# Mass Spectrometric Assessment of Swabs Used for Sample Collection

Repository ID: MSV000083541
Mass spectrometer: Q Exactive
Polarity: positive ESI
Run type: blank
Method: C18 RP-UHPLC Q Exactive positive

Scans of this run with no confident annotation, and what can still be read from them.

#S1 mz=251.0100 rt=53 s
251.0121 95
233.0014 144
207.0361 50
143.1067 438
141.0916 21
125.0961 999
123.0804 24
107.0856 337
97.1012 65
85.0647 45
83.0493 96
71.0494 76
Formula: undetermined. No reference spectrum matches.

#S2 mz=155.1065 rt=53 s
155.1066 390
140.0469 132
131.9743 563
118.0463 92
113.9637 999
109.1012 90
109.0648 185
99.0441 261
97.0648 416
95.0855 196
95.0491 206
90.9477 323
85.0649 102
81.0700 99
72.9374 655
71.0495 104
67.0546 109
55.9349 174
Ion C9H15O2+, likely [M+H]+ of C9H14O2; structure open. Much of the strong signal is not assigned to this ion.

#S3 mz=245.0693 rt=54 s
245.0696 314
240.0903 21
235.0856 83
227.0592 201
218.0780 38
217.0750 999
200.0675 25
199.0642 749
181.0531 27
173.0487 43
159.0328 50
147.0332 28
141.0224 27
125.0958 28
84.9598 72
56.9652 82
Likely metal adduct ion. (p = 0.85)

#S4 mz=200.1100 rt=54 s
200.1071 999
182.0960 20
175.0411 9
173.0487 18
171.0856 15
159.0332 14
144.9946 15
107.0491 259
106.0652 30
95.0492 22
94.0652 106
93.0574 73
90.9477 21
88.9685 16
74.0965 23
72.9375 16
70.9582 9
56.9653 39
Ranked ion formulas (unconfirmed): C10H18NOS+ (score 0.87, explains 48%). Under C10H18NOS+: fragments: 107.0491 C7H7O+, 106.0652 C7H8N+, 95.0492 C6H7O+, 94.0652 C6H8N+, 74.0965 C4H12N+. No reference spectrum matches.

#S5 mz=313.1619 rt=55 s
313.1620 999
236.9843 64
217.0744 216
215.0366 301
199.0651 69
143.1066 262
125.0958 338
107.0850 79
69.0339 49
Fragments with one fitting formula: 107.0850 C8H11+, 69.0339 C4H5O+. Formula: undetermined. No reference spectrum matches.

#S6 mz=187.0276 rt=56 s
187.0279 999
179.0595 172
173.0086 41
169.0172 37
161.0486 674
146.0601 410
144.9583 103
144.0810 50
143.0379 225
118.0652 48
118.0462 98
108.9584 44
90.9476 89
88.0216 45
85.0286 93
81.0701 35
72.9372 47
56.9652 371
Likely calcium adduct ion: CaC7H10NONa+. (p = 0.55)

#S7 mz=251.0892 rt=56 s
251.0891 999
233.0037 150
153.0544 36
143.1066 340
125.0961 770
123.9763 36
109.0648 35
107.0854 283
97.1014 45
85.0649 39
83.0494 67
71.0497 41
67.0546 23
Fragments with one fitting formula: 107.0854 C8H11+, 97.1014 C7H13+, 85.0649 C5H9O+, 83.0494 C5H7O+, 71.0497 C4H7O+. Ranked ion formulas (unconfirmed): C11H16NaO5+ (score 0.13, explains 90%). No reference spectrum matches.

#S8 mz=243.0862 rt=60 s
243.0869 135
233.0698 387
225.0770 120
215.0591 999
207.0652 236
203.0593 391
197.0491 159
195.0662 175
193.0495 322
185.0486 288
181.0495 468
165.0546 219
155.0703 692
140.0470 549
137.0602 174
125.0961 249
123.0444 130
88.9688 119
Ion C11H15O6+, likely [M+H]+ of C11H14O6; structure open. Class: Organooxygen compounds. (p = 0.99).
Ranked candidates for C11H14O6 [M+H]+: 2,3-dihydroxy-1-(4-hydroxy-3,5-dimethoxyphenyl)propan-1-one, COc1cc(C(=O)C(O)CO)cc(OC)c1O (43%); COc1cc(C(=O)C(O)CO)cc(CO)c1O (4%); not listed (53%)
Peak formulas, by exact mass: 243.0869 precursor; 225.0770 C11H13O5+ (loss of H2O); 207.0652 C11H11O4+ (loss of 2 H2O); 195.0662 C10H11O4+ (loss of CH4O2); 193.0495 C10H9O4+ (loss of CH6O2); 181.0495 C9H9O4+ (loss of C2H6O2); 165.0546 C9H9O3+ (loss of C2H6O3); 155.0703 C8H11O3+ (loss of C3H4O3); 140.0470 C7H8O3+•; 137.0602 C8H9O2+ (loss of C3H6O4); 125.0961 C8H13O+ (loss of C3H2O5); 123.0444 C7H7O2+ (loss of C4H8O4)

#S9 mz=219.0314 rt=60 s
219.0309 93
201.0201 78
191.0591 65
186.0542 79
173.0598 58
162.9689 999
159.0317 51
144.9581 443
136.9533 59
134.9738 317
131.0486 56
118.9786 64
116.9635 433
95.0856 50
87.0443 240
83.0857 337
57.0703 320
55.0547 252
Likely iron adduct ion: FeC7H15O4+. (p = 0.77)

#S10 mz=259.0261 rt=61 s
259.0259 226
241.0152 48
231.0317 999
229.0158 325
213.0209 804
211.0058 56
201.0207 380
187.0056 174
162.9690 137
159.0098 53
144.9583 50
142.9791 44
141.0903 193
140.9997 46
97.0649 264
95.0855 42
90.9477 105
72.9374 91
Likely iron adduct ion: FeC9H15O5+. (p = 0.85)

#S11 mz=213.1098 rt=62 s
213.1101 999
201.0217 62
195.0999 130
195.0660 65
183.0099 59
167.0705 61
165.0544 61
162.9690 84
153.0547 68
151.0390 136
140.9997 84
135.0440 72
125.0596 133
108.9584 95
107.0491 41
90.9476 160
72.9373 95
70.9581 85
Tentative composition C9H18NaO4+. The call may need more than this one scan.

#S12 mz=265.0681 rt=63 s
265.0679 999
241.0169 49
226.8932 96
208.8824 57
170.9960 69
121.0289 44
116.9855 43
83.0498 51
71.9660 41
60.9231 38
The ion is C11H14NaO6+. This ion alone may not settle the call.

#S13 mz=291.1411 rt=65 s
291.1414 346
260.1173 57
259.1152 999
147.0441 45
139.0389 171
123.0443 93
Mass differences fit CH4O to 259.1152. Fragments with one fitting formula: 123.0443 C7H7O2+. Ranked ion formulas (unconfirmed): C11H24NaO7+ (score 0.35, explains 82%); C17H23O2S+ (score 0.17, explains 64%). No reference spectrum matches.

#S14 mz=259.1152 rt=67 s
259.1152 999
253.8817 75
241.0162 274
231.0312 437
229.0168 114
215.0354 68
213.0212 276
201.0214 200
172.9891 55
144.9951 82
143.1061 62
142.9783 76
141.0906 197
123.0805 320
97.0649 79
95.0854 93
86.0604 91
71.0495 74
Fragments with one fitting formula: 97.0649 C6H9O+, 95.0854 C7H11+, 86.0604 C4H8NO+, 71.0495 C4H7O+. Formula: undetermined. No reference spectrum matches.

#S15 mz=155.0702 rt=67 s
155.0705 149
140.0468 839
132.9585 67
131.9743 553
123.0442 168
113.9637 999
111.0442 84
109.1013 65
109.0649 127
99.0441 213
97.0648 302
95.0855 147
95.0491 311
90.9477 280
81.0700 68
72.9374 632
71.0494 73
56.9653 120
Ion C8H11O3+, likely [M+H]+ of C8H10O3; structure open. Much of the strong signal is not assigned to this ion.
